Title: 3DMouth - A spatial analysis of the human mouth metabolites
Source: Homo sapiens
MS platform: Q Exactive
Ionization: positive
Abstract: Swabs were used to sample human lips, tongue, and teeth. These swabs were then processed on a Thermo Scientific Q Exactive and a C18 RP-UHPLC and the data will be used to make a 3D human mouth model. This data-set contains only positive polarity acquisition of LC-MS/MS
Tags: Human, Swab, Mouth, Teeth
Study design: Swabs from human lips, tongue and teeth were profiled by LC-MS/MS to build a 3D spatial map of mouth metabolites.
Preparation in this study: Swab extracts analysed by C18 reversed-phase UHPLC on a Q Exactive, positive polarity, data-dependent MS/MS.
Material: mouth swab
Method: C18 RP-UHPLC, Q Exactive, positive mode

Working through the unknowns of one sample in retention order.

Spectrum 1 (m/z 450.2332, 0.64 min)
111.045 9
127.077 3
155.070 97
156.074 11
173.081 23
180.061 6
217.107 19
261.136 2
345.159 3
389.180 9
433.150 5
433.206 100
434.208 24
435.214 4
[M+NH4]+ of C20H32O10, probably 1,4,7,14,17,20-hexaoxacyclohexacosane-8,13,21,26-tetrone, O=C1CCCCC(=O)OCCOCCOC(=O)CCCCC(=O)OCCOCCO1. Class: Carboxylic acids and derivatives. (p = 0.74).
Peak formulas, by exact mass: 111.045 C6H7O2+ | 217.107 C10H17O5+ | 389.180 C18H29O9+ loss of C2H7NO | 433.206 C20H33O10+ loss of NH3
Chance of each structure for C20H32O10 [M+NH4]+: 1,4,7,14,17,20-hexaoxacyclohexacosane-8,13,21,26-tetrone, O=C1CCCCC(=O)OCCOCCOC(=O)CCCCC(=O)OCCOCCO1 (0.74) | other (0.26)

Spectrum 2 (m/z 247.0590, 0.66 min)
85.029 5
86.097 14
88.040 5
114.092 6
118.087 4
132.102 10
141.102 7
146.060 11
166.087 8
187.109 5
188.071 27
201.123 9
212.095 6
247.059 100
Best ion formula, uncertain: C9H12KN4O2+. Another ion of the same compound would help confirm this.

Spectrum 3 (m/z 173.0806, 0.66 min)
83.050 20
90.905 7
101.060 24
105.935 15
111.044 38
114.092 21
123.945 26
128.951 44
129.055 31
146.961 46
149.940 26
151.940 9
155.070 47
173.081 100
Composition C8H13O4+; not identified further. Possibly formed in the source.

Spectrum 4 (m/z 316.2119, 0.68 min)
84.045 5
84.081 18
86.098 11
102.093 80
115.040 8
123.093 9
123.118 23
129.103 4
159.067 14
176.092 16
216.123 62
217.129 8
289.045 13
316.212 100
C16H30NO5+; most likely C16H29NO5 as [M+H]+. No structure assigned. (p = 0.75).
Peak formulas, by exact mass: 84.045 C4H6NO+ | 84.081 C5H10N+ | 86.098 C5H12N+ | 102.093 C5H12NO+ | 115.040 C5H7O3+ | 123.118 C9H15+ | 176.092 C7H14NO4+ | 216.123 C10H18NO4+ | 316.212 C16H30NO5+ precursor
Chance of each structure for C16H29NO5 [M+H]+: COC(=O)CCC(=O)OCCN1C(C)(C)CC(O)CC1(C)C (0.38) | C=C(CC(=O)OC)OOCCN1C(C)(C)CC(O)CC1(C)C (0.23) | other (0.39)

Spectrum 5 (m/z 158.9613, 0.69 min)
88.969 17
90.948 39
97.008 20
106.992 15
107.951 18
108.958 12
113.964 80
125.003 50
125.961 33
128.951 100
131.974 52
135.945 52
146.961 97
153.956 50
Reads as inorganic or metal-containing ion. (p = 0.80)

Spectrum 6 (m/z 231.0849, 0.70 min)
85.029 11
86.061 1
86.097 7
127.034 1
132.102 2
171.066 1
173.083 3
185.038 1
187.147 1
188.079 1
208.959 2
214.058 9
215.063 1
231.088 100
Losses from the precursor: NH3 to 214.058, HNCO to 188.079. Small ions: 86.061 C4H8NO+, 85.029 C4H5O2+. Candidate ion formulas, none certain: C9H12N4NaO2+ (score 0.45, explains 70%). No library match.

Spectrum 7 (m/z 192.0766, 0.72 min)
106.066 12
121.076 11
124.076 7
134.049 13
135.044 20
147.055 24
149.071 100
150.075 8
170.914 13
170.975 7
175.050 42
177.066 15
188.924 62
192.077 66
C9H10N3O2+; most likely C9H9N3O2 as [M+H]+. No structure assigned. (p = 0.90).
Peak formulas, by exact mass: 106.066 C7H8N+ loss of C2H2N2O2 | 121.076 C7H9N2+ loss of C2HNO2 | 124.076 C7H10NO+ loss of C2N2O | 135.044 C8H7O2+ loss of CH3N3 | 147.055 C8H7N2O+ loss of CH3NO | 149.071 C8H9N2O+ loss of HNCO | 175.050 C9H7N2O2+ loss of NH3 | 192.077 C9H10N3O2+ precursor

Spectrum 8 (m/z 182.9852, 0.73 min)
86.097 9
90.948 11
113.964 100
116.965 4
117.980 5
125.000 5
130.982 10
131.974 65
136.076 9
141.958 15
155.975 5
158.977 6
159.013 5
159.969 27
Reads as inorganic or metal-containing ion. (p = 0.80)

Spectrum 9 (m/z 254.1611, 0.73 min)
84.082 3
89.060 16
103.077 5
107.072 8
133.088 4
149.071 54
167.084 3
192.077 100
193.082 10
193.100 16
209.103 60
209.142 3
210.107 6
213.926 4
Losses from the precursor: C2H7N to 209.103. Small ions: 89.060 C4H9O2+. No formula scored well. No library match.

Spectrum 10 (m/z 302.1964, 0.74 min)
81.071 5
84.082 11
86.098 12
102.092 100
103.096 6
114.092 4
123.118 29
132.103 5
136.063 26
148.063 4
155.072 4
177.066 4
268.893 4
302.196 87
Tentatively CC1(C)CC(OC(=O)CCC(=O)O)CC(C)(C)N1CCO (C15H27NO5, [M+H]+). (p = 0.61).
Peak formulas, by exact mass: 81.071 C6H9+ | 84.082 C5H10N+ | 86.098 C5H12N+ | 102.092 C5H12NO+ | 114.092 C6H12NO+ | 123.118 C9H15+ | 132.103 C6H14NO2+ | 302.196 C15H28NO5+ precursor
Chance of each structure for C15H27NO5 [M+H]+: CC1(C)CC(OC(=O)CCC(=O)O)CC(C)(C)N1CCO (0.61) | CC1(C)CC(O)CC(C)(C)N1CCOC(=O)CCC(=O)O (0.05) | CCON1C(C)(C)CC(OC(=O)CCC(=O)O)CC1(C)C (0.04) | CC(O)N1C(C)(C)CC(OC(=O)CCC(=O)O)CC1(C)C (0.03) | other (0.27)

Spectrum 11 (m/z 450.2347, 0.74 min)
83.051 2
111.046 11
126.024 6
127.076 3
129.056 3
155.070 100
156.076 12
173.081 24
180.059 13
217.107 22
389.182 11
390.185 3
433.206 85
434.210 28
[M+NH4]+ of C20H32O10, probably 1,4,7,14,17,20-hexaoxacyclohexacosane-8,13,21,26-tetrone, O=C1CCCCC(=O)OCCOCCOC(=O)CCCCC(=O)OCCOCCO1. Class: Carboxylic acids and derivatives. (p = 0.73).
Peak formulas, by exact mass: 111.046 C6H7O2+ | 217.107 C10H17O5+ | 389.182 C18H29O9+ loss of C2H7NO | 433.206 C20H33O10+ loss of NH3
Chance of each structure for C20H32O10 [M+NH4]+: 1,4,7,14,17,20-hexaoxacyclohexacosane-8,13,21,26-tetrone, O=C1CCCCC(=O)OCCOCCOC(=O)CCCCC(=O)OCCOCCO1 (0.73) | other (0.27)

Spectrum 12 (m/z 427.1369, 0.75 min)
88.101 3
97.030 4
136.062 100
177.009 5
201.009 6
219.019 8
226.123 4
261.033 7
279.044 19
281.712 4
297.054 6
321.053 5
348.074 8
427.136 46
Composition C18H28KO9+; not identified further. Another ion of the same compound would help confirm this. Some main peaks are unassigned, so the spectrum may be mixed.

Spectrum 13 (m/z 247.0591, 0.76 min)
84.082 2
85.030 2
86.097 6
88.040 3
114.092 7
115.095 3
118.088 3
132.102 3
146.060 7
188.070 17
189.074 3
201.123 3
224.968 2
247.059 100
Composition C9H12KN4O2+; not identified further. Another ion of the same compound would help confirm this.

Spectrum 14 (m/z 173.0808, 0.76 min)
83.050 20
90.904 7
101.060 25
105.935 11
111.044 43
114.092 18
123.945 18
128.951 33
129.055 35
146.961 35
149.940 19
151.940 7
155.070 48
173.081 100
Composition C8H13O4+; not identified further. Possibly formed in the source.

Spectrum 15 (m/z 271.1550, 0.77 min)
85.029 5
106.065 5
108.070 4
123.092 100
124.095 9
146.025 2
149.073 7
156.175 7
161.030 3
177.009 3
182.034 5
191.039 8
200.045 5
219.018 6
Best ion formula, uncertain: C15H19N4O+. (p = 0.67).
Peak formulas, by exact mass: 106.065 C7H8N+ | 123.092 C7H11N2+
Chance of each structure for C15H18N4O [M+H]+: 1,3-bis(5-amino-2-methylphenyl)urea, Cc1ccc(N)cc1NC(=O)Nc1cc(N)ccc1C (0.16) | 1,3-bis(3-amino-4-methylphenyl)urea, Cc1ccc(NC(=O)Nc2ccc(C)c(N)c2)cc1N (0.06) | other (0.78)

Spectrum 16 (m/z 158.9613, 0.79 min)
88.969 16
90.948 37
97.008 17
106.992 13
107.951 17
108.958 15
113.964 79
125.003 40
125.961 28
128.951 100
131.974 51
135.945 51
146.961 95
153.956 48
Reads as inorganic or metal-containing ion. (p = 0.80)

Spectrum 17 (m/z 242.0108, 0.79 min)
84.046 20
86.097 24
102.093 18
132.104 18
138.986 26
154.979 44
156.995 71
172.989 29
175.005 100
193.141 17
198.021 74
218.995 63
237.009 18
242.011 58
Likely iron adduct ion: FeC8H12NO4+. (p = 0.77)

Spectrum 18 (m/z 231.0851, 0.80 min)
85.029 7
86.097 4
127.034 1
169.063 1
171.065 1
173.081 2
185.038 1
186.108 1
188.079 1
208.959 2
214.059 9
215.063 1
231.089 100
Losses from the precursor: NH3 to 214.059, HNCO to 188.079, C2H4O2 to 171.065, C6H10O4 to 85.029. Small ions: 85.029 C4H5O2+. Candidate ion formulas, none certain: C9H12N4NaO2+ (score 0.35, explains 70%). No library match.

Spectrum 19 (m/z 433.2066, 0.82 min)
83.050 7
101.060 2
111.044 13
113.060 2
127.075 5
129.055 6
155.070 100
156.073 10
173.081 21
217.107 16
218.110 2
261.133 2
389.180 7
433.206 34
Tentatively 1,4,7,14,17,20-hexaoxacyclohexacosane-8,13,21,26-tetrone, O=C1CCCCC(=O)OCCOCCOC(=O)CCCCC(=O)OCCOCCO1 (C20H32O10, [M+H]+). Class: Carboxylic acids and derivatives. (p = 0.67).
Peak formulas, by exact mass: 83.050 C5H7O+ | 111.044 C6H7O2+ | 127.075 C7H11O2+ | 129.055 C6H9O3+ | 217.107 C10H17O5+ | 389.180 C18H29O9+ loss of C2H4O | 433.206 C20H33O10+ precursor
Chance of each structure for C20H32O10 [M+H]+: 1,4,7,14,17,20-hexaoxacyclohexacosane-8,13,21,26-tetrone, O=C1CCCCC(=O)OCCOCCOC(=O)CCCCC(=O)OCCOCCO1 (0.67) | other (0.33)

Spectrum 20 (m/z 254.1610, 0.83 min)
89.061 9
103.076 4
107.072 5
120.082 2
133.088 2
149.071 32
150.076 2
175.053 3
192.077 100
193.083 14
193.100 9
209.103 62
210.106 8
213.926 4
Losses from the precursor: C2H7N to 209.103. Small ions: 89.061 C4H9O2+. No formula scored well. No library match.

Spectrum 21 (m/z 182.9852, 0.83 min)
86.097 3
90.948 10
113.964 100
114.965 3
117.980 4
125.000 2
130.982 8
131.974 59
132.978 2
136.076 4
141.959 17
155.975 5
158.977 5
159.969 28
Reads as inorganic or metal-containing ion. (p = 0.80)

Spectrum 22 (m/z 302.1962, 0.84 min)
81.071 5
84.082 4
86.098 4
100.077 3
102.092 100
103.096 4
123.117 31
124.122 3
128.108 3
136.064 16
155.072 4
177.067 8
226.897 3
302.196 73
Tentatively CC1(C)CC(OC(=O)CCC(=O)O)CC(C)(C)N1CCO (C15H27NO5, [M+H]+). (p = 0.63).
Peak formulas, by exact mass: 81.071 C6H9+ | 102.092 C5H12NO+ | 123.117 C9H15+ | 302.196 C15H28NO5+ precursor
Chance of each structure for C15H27NO5 [M+H]+: CC1(C)CC(OC(=O)CCC(=O)O)CC(C)(C)N1CCO (0.63) | CC1(C)CC(O)CC(C)(C)N1CCOC(=O)CCC(=O)O (0.05) | CCON1C(C)(C)CC(OC(=O)CCC(=O)O)CC1(C)C (0.04) | CC(O)N1C(C)(C)CC(OC(=O)CCC(=O)O)CC1(C)C (0.03) | other (0.25)

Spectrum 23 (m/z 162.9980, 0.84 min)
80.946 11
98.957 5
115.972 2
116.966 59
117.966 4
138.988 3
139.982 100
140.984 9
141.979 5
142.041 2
Reads as inorganic or metal-containing ion. (p = 0.80)

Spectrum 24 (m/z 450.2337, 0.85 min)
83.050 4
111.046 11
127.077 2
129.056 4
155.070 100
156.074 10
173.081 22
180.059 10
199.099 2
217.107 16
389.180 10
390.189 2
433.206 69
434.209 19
[M+NH4]+ of C20H32O10, probably 1,4,7,14,17,20-hexaoxacyclohexacosane-8,13,21,26-tetrone, O=C1CCCCC(=O)OCCOCCOC(=O)CCCCC(=O)OCCOCCO1. Class: Carboxylic acids and derivatives. (p = 0.74).
Peak formulas, by exact mass: 83.050 C5H7O+ | 111.046 C6H7O2+ | 129.056 C6H9O3+ | 217.107 C10H17O5+ | 389.180 C18H29O9+ loss of C2H7NO | 433.206 C20H33O10+ loss of NH3
Chance of each structure for C20H32O10 [M+NH4]+: 1,4,7,14,17,20-hexaoxacyclohexacosane-8,13,21,26-tetrone, O=C1CCCCC(=O)OCCOCCOC(=O)CCCCC(=O)OCCOCCO1 (0.74) | other (0.26)

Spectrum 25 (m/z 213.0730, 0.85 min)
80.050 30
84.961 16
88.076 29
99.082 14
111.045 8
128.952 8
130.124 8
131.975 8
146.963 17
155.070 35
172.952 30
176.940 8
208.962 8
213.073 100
Best ion formula, uncertain: C8H14NaO5+. The call may need more than this one scan.

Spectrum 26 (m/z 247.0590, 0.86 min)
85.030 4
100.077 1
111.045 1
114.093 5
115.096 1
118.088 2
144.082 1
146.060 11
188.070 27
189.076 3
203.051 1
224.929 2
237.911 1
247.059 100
Best ion formula, uncertain: C9H12KN4O2+. Another ion of the same compound would help confirm this.

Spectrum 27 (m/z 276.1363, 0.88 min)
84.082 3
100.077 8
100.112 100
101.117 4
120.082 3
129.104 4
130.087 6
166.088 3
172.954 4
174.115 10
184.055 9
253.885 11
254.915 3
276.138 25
Small ions: 100.112 C6H14N+, 100.077 C5H10NO+. Candidate ion formulas, none certain: C12H23NO4P+ (score 0.27, explains 55%); C11H22N3O3S+ (score 0.09, explains 72%). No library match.

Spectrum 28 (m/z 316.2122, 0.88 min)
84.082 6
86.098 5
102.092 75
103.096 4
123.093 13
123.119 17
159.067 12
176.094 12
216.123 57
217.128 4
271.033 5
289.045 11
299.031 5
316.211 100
Tentatively COC(=O)CCC(=O)OCCN1C(C)(C)CC(O)CC1(C)C (C16H29NO5, [M+H]+). (p = 0.53).
Peak formulas, by exact mass: 84.082 C5H10N+ | 86.098 C5H12N+ | 102.092 C5H12NO+ | 123.119 C9H15+ | 159.067 C7H11O4+ | 216.123 C10H18NO4+ | 316.211 C16H30NO5+ precursor
Chance of each structure for C16H29NO5 [M+H]+: COC(=O)CCC(=O)OCCN1C(C)(C)CC(O)CC1(C)C (0.53) | C=C(CC(=O)OC)OOCCN1C(C)(C)CC(O)CC1(C)C (0.13) | other (0.34)

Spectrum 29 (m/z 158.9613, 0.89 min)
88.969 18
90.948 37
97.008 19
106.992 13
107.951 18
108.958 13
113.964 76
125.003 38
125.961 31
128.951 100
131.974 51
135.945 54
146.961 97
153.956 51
Reads as inorganic or metal-containing ion. (p = 0.80)
